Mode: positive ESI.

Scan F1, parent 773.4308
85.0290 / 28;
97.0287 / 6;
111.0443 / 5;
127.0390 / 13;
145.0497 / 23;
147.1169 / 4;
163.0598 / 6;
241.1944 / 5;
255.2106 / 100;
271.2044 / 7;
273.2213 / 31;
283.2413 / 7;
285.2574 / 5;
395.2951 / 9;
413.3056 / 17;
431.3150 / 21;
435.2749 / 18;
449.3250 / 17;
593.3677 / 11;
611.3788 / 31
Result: Neutral losses: C6H10O5 to 611.3788, C6H12O6 to 593.3677, C12H20O10 to 449.3250. C39H65O15+; most likely C39H64O15 as [M+H]+. No structure assigned. Class: Steroids and steroid derivatives. Elutes at 4.8 min.

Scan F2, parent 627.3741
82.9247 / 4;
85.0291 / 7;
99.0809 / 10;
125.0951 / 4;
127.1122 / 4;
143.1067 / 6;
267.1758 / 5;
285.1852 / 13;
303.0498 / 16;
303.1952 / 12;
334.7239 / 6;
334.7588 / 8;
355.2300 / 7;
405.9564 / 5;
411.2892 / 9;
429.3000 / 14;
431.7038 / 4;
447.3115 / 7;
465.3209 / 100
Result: Neutral losses: C6H10O5 to 465.3209. C33H55O11+; most likely C33H54O11 as [M+H]+. No structure assigned. Elutes at 4.4 min.

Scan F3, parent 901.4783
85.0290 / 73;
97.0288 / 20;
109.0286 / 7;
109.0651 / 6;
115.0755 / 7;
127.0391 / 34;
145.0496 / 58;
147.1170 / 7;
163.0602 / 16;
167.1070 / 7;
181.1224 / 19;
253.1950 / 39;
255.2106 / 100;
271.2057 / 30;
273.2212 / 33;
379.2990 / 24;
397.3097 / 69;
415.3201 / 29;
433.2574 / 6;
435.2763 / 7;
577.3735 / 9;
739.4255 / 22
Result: Neutral losses: C6H10O5 to 739.4255. Tentatively C=C(CCC1(O)OC2CC3C4CCC5CC(OC6OC(CO)C(O)C(O)C6OC6OC(CO)C(O)C(O)C6O)CCC5(C)C4CCC3(C)C2C1C)COC1OC(CO)C(O)C(O)C1O or a related isomer (C45H74O19, [M+H-H2O]+). Class: Steroids and steroid derivatives. Elutes at 4.7 min.

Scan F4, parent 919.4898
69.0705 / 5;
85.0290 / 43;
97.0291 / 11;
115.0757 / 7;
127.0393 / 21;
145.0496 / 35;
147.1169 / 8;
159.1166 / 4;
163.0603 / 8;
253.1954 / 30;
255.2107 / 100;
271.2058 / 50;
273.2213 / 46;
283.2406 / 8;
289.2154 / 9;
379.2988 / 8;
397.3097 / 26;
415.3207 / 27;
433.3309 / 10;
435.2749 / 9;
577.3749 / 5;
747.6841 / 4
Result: C45H75O19+; most likely C45H74O19 as [M+H]+. No structure assigned. Class: Steroids and steroid derivatives. Elutes at 4.4 min.

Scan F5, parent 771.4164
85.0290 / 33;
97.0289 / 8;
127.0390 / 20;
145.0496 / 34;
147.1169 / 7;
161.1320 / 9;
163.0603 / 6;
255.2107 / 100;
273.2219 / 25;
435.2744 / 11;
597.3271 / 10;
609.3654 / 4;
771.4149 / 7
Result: C39H63O15+; most likely C39H62O15 as [M+H]+. No structure assigned. Class: Steroids and steroid derivatives. Elutes at 4.4 min.

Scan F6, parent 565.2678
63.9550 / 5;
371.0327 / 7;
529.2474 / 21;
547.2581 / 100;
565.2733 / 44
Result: Neutral losses: H2O to 547.2581, 2 H2O to 529.2474. Best ion formula, uncertain: C29H41O11+. A better scan would help confirm this. Elutes at 4.3 min.

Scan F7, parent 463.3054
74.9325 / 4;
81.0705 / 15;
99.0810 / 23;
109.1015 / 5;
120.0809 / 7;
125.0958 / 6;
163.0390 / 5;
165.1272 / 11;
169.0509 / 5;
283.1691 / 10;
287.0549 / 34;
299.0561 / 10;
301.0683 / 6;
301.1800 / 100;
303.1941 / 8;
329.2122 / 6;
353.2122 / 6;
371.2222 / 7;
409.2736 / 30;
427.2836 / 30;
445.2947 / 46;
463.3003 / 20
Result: Neutral losses: H2O to 445.2947, 2 H2O to 427.2836, 3 H2O to 409.2736. Tentatively Ecdysterone, CC(C)(O)CCC(O)C(C)(O)C1CCC2(O)C3=CC(=O)C4CC(O)C(O)CC4(C)C3CCC12C or a related isomer (C27H44O7, [M+H-H2O]+). Class: Steroids and steroid derivatives. Elutes at 4.4 min.
Ranked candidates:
  Ecdysterone, CC(C)(O)CCC(O)C(C)(O)C1CCC2(O)C3=CC(=O)C4CC(O)C(O)CC4(C)C3CCC12C as [M+H-H2O]+, p=0.42
  Podecdysone B, CC(C)(O)CCC(O)C(C)(O)C1CC=C2C3=C(CCC21C)C1(C)CC(O)C(O)CC1C(=O)C3 as [M+H]+, p=0.23
  25S-Inokosterone, CC(CO)CCC(O)C(C)(O)C1CCC2(O)C3=CC(=O)C4CC(O)C(O)CC4(C)C3CCC12C as [M+H-H2O]+, p=0.07
  CC(C)=CCC(O)C(C)(O)C1CCC2(O)C3=CC(=O)C4CC(O)C(O)CC4(C)C3CCC12C as [M+H]+, p=0.05
  shidasterone, CC1(C)CCC(C(C)(O)C2CCC3(O)C4=CC(=O)C5CC(O)C(O)CC5(C)C4CCC23C)O1 as [M+H]+, p=0.04
  other, p=0.19

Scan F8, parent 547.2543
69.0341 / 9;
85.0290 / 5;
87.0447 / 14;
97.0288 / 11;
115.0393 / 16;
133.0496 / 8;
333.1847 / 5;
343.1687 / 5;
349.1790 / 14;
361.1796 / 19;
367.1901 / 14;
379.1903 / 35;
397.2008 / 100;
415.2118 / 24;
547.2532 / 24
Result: Neutral losses: C5H8O4 to 415.2118, C6H12O6 to 367.1901. C29H39O10+; most likely C29H38O10 as [M+H]+. No structure assigned. Class: Steroids and steroid derivatives. Elutes at 4.5 min.

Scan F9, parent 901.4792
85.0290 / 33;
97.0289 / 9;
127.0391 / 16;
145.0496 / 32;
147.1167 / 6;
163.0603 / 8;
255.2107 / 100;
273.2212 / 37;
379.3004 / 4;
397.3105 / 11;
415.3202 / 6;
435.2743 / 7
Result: Tentatively C=C(CCC1(O)OC2CC3C4CCC5CC(OC6OC(CO)C(O)C(O)C6OC6OC(CO)C(O)C(O)C6O)CCC5(C)C4CCC3(C)C2C1C)COC1OC(CO)C(O)C(O)C1O or a related isomer (C45H74O19, [M+H-H2O]+). Class: Steroids and steroid derivatives. Elutes at 4.5 min.

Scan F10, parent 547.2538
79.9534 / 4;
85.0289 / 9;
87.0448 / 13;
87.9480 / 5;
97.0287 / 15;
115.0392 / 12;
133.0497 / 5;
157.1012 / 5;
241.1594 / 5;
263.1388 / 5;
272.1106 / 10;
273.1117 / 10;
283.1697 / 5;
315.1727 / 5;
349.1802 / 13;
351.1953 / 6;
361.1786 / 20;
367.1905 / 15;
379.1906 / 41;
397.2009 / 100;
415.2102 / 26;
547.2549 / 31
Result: Neutral losses: C5H8O4 to 415.2102, C6H12O6 to 367.1905. C29H39O10+; most likely C29H38O10 as [M+H]+. No structure assigned. Class: Steroids and steroid derivatives. Elutes at 4.5 min.

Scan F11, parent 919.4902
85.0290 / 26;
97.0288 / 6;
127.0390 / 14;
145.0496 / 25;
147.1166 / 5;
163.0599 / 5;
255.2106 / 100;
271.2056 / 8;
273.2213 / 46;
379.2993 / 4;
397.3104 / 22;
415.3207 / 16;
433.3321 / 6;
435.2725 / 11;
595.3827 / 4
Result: C45H75O19+; most likely C45H74O19 as [M+H]+. No structure assigned. Class: Steroids and steroid derivatives. Elutes at 4.4 min.

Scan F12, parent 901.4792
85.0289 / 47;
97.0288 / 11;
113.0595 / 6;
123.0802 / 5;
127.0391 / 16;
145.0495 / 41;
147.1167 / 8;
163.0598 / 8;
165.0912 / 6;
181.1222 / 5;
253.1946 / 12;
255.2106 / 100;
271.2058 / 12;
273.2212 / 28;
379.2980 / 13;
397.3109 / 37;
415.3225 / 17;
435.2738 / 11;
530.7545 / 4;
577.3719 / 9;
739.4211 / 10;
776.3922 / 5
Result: Tentatively C=C(CCC1(O)OC2CC3C4CCC5CC(OC6OC(CO)C(O)C(O)C6OC6OC(CO)C(O)C(O)C6O)CCC5(C)C4CCC3(C)C2C1C)COC1OC(CO)C(O)C(O)C1O or a related isomer (C45H74O19, [M+H-H2O]+). Class: Steroids and steroid derivatives. Elutes at 4.6 min.

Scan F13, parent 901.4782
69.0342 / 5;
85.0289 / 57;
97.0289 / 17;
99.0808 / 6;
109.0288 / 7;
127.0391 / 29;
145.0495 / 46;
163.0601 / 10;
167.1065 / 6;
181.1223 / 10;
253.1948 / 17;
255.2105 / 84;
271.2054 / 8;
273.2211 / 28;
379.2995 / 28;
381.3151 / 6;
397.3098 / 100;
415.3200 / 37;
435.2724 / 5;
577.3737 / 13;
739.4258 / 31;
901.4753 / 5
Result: Neutral losses: C6H10O5 to 739.4258, C12H20O10 to 577.3737. Tentatively C=C(CCC1(O)OC2CC3C4CCC5CC(OC6OC(CO)C(O)C(O)C6OC6OC(CO)C(O)C(O)C6O)CCC5(C)C4CCC3(C)C2C1C)COC1OC(CO)C(O)C(O)C1O or a related isomer (C45H74O19, [M+H-H2O]+). Class: Steroids and steroid derivatives. Elutes at 4.7 min.

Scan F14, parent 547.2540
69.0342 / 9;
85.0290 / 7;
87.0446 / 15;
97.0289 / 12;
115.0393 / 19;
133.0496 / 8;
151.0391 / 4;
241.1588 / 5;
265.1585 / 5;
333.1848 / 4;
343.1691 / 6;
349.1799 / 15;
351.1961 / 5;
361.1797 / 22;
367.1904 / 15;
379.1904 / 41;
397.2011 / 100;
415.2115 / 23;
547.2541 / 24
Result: Neutral losses: C5H8O4 to 415.2115, C6H12O6 to 367.1904. C29H39O10+; most likely C29H38O10 as [M+H]+. No structure assigned. Elutes at 4.5 min.

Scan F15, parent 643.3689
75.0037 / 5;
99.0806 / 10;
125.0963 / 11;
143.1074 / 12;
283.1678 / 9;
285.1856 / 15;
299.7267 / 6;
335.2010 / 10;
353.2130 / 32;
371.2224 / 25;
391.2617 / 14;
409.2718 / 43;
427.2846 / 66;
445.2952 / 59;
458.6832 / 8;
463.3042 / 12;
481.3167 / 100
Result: Neutral losses: C6H10O5 to 481.3167, C6H12O6 to 463.3042. C33H55O12+; most likely C33H54O12 as [M+H]+. No structure assigned. Class: Steroids and steroid derivatives. Elutes at 4.3 min.
Ranked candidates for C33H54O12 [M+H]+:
  CC(C)(O)CCC(O)C(C)(OC1OC(CO)C(O)C(O)C1O)C1CCC2(O)C3=CC(=O)C4CC(O)C(O)CC4(C)C3CCC12C, p=0.14
  CC(C)C(CC(O)C(C)(O)C1CCC2(O)C3=CC(=O)C4CC(O)C(O)CC4(C)C3CCC12C)OC1OC(CO)C(O)C(O)C1O, p=0.06
  CC(C(CCC(C)(O)CO)OC1OC(CO)C(O)C(O)C1O)C1CCC2(O)C3=CC(=O)C4CC(O)C(O)CC4(C)C3CCC12C, p=0.06
  other, p=0.74

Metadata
Source: Gaultheria procumbens
Instrument: Orbitrap Fusion
Setting: botanical garden, adult live plants
Material: stem
Project: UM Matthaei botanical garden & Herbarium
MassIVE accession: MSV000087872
